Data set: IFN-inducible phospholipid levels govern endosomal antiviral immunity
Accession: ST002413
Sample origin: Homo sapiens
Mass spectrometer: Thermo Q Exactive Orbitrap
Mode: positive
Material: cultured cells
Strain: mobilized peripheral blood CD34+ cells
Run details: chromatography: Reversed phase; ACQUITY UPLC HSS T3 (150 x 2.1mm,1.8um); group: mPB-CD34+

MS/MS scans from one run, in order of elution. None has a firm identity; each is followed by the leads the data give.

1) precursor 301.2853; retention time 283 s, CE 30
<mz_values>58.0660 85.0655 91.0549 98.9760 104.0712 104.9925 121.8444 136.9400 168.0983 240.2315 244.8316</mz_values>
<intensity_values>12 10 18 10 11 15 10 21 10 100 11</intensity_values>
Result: Ion formula C17H37N2O2+; adduct and structure open. A better scan would help confirm this. The spectrum may be mixed.

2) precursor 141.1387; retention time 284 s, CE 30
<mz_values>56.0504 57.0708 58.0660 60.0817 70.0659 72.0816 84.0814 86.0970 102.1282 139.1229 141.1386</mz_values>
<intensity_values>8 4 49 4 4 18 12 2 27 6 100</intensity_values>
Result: Ion C8H17N2+, likely [M+H]+ of C8H16N2; structure open.
Assigned peaks: m/z 141.1386 C8H17N2+ precursor; m/z 102.1282 C6H16N+ (C2HN lost); m/z 86.0970 C5H12N+ (C3H5N lost); m/z 84.0814 C5H10N+ (C3H7N lost); m/z 72.0816 C4H10N+ (C4H7N lost); m/z 70.0659 C4H8N+ (C4H9N lost); m/z 60.0817 C3H10N+ (C5H7N lost); m/z 58.0660 C3H8N+ (C5H9N lost); m/z 57.0708 C4H9+ (C4H8N2 lost); m/z 56.0504 C3H6N+ (C5H11N lost)

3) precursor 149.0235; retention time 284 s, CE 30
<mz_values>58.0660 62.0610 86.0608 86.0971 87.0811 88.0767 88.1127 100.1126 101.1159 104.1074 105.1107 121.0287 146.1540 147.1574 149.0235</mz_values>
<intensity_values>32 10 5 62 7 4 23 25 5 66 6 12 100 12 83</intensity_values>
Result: Losses from the precursor: CO to 121.0287.

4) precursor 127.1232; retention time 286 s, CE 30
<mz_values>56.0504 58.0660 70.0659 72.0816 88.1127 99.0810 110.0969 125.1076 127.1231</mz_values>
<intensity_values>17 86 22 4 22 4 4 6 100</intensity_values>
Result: Ion C7H15N2+, likely [M+H]+ of C7H14N2; structure open.
Assigned peaks: m/z 127.1231 C7H15N2+ precursor; m/z 110.0969 C7H12N+ (NH3 lost); m/z 88.1127 C5H14N+ (C2HN lost); m/z 72.0816 C4H10N+ (C3H5N lost); m/z 70.0659 C4H8N+ (C3H7N lost); m/z 58.0660 C3H8N+ (C4H7N lost); m/z 56.0504 C3H6N+ (C4H9N lost)

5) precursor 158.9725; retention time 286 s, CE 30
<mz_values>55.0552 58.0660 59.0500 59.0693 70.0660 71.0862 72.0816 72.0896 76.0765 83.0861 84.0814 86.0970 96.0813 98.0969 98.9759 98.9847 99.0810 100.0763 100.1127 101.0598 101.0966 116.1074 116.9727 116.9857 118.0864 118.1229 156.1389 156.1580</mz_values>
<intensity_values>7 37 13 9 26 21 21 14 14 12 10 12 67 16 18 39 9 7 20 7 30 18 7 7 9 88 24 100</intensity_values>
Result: No confident match or formula. The spectrum may be mixed.

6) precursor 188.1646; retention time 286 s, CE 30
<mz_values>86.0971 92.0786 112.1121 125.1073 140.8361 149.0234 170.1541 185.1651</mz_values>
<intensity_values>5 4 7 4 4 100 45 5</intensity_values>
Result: Ion formula C10H22NO2+; adduct and structure open. Some main peaks are unassigned, so the spectrum may be mixed.

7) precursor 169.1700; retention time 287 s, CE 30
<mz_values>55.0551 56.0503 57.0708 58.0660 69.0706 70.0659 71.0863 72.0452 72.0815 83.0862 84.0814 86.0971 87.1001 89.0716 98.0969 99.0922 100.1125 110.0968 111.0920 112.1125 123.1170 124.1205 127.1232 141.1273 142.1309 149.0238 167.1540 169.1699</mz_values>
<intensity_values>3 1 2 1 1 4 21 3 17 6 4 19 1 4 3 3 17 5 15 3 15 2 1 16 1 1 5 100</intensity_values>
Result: Ion formula probably C10H21N2+.
Assigned peaks: m/z 169.1699 C10H21N2+ precursor; m/z 127.1232 C7H15N2+ (C3H6 lost); m/z 123.1170 C9H15+ (CH6N2 lost); m/z 112.1125 C7H14N+ (C3H7N lost); m/z 111.0920 C6H11N2+ (C4H10 lost); m/z 110.0968 C7H12N+ (C3H9N lost); m/z 100.1125 C6H14N+ (C4H7N lost); m/z 99.0922 C5H11N2+ (C5H10 lost); m/z 98.0969 C6H12N+ (C4H9N lost); m/z 86.0971 C5H12N+ (C5H9N lost); m/z 84.0814 C5H10N+ (C5H11N lost); m/z 83.0862 C6H11+ (C4H10N2 lost); m/z 72.0815 C4H10N+ (C6H11N lost); m/z 71.0863 C5H11+ (C5H10N2 lost); m/z 70.0659 C4H8N+ (C6H13N lost); m/z 69.0706 C5H9+ (C5H12N2 lost); m/z 58.0660 C3H8N+ (C7H13N lost); m/z 57.0708 C4H9+ (C6H12N2 lost); m/z 56.0503 C3H6N+ (C7H15N lost); m/z 55.0551 C4H7+ (C6H14N2 lost)

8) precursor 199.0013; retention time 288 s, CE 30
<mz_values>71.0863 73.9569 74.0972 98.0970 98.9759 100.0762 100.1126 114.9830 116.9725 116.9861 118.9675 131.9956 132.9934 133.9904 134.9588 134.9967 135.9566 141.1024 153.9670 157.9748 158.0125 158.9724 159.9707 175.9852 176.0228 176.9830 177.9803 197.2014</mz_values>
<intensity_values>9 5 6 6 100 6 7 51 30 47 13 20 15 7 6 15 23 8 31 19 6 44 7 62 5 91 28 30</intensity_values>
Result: Reads as inorganic or metal-containing ion.

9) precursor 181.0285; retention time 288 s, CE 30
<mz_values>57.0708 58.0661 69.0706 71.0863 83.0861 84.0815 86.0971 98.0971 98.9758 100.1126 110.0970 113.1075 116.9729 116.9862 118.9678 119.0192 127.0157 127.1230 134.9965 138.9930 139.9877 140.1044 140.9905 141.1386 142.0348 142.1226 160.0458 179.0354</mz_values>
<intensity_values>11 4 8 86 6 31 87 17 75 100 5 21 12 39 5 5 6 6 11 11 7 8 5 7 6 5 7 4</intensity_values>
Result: Unknown.

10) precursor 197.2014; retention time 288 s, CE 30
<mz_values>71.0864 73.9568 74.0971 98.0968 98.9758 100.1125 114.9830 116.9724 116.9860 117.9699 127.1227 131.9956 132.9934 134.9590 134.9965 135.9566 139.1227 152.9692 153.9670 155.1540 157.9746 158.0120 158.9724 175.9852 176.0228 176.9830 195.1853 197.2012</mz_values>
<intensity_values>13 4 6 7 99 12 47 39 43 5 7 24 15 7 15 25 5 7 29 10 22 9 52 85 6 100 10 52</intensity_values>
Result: Ion formula probably C12H25N2+. This spectrum alone may not be enough to confirm it. Some main peaks are unassigned, so the spectrum may be mixed.

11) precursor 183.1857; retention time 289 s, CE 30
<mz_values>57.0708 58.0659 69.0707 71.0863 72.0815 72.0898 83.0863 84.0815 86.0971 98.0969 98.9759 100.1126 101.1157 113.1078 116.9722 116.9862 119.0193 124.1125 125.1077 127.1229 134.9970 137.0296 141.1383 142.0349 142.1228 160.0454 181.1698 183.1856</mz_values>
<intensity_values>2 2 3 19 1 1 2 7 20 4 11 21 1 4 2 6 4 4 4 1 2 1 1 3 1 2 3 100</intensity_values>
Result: Ion C11H23N2+, likely [M+H]+ of C11H22N2; structure open.
Assigned peaks: m/z 183.1856 C11H23N2+ precursor; m/z 141.1383 C8H17N2+ (C3H6 lost); m/z 127.1229 C7H15N2+ (C4H8 lost); m/z 125.1077 C7H13N2+ (C4H10 lost); m/z 124.1125 C8H14N+ (C3H9N lost); m/z 113.1078 C6H13N2+ (C5H10 lost); m/z 100.1126 C6H14N+ (C5H9N lost); m/z 98.0969 C6H12N+ (C5H11N lost); m/z 86.0971 C5H12N+ (C6H11N lost); m/z 84.0815 C5H10N+ (C6H13N lost); m/z 83.0863 C6H11+ (C5H12N2 lost); m/z 72.0815 C4H10N+ (C7H13N lost); m/z 71.0863 C5H11+ (C6H12N2 lost); m/z 69.0707 C5H9+ (C6H14N2 lost); m/z 58.0659 C3H8N+ (C8H15N lost); m/z 57.0708 C4H9+ (C7H14N2 lost)

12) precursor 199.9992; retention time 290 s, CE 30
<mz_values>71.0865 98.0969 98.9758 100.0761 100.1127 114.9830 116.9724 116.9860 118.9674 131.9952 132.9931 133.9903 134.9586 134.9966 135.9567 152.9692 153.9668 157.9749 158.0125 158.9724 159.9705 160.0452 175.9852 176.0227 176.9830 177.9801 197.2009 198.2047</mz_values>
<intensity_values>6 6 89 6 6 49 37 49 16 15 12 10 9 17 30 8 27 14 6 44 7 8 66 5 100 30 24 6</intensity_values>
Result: Reads as inorganic or metal-containing ion.

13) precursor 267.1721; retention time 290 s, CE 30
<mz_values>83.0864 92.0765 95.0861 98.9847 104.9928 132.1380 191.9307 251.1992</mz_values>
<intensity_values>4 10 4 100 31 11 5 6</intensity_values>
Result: Tentatively Tributyl phosphate, CCCCOP(=O)(OCCCC)OCCCC (C12H27O4P, [M+H]+).
Assigned peaks: m/z 98.9847 H4O4P+ (C12H24 lost); m/z 95.0861 C7H11+ (C5H17O4P lost); m/z 83.0864 C6H11+ (C6H17O4P lost)
Structure candidates for C12H27O4P [M+H]+, most likely first: Tributyl phosphate, CCCCOP(=O)(OCCCC)OCCCC, p=0.64; Triisobutyl phosphate, CC(C)COP(=O)(OCC(C)C)OCC(C)C, p=0.06; not listed, p=0.30

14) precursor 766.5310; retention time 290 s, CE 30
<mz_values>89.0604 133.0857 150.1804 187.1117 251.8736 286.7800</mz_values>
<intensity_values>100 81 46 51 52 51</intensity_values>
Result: Ion formula probably C39H76NO13+.
Assigned peaks: m/z 187.1117 C13H15O+; m/z 133.0857 C6H13O3+; m/z 89.0604 C4H9O2+
Structure candidates for C39H72O13 [M+NH4]+, most likely first: CCCCCCCCCc1ccc(OCCOCCOCCOCCOCCOCCOCCOCCOCCOCCOCCOCCO)cc1, p=0.19; not listed, p=0.81

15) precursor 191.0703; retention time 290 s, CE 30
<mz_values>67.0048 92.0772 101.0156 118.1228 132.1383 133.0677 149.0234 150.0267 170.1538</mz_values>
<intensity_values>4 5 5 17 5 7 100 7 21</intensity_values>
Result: Losses from the precursor: C3H6 to 149.0234.

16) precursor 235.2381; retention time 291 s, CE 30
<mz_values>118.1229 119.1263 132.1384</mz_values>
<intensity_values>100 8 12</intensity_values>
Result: The ion at 118.1229 would be the monomer if this is a proton-bound dimer. Fragments with one fitting formula: 132.1384 C7H18NO+, 118.1229 C6H16NO+.

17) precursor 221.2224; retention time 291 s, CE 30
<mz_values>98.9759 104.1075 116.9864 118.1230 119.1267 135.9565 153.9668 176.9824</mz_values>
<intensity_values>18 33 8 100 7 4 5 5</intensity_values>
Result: Fragments with one fitting formula: 118.1230 C6H16NO+, 104.1075 C5H14NO+.

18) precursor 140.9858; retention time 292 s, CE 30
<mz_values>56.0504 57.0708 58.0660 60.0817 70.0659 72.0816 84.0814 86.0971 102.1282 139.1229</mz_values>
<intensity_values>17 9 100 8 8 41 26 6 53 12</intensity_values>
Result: Unknown. The spectrum may be mixed.

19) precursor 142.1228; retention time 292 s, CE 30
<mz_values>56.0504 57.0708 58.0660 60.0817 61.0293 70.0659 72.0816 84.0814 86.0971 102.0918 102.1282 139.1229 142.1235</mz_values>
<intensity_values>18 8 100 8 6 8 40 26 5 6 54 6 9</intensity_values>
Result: Ion C8H16NO+, likely [M+H]+ of C8H15NO; structure open. The spectrum may be mixed.
Assigned peaks: m/z 142.1235 C8H16NO+ precursor; m/z 102.0918 C5H12NO+ (C3H4 lost); m/z 86.0971 C5H12N+ (C3H4O lost); m/z 84.0814 C5H10N+ (C3H6O lost); m/z 72.0816 C4H10N+ (C4H6O lost); m/z 70.0659 C4H8N+ (C4H8O lost); m/z 60.0817 C3H10N+ (C5H6O lost); m/z 58.0660 C3H8N+ (C5H8O lost); m/z 57.0708 C4H9+ (C4H7NO lost); m/z 56.0504 C3H6N+ (C5H10O lost)
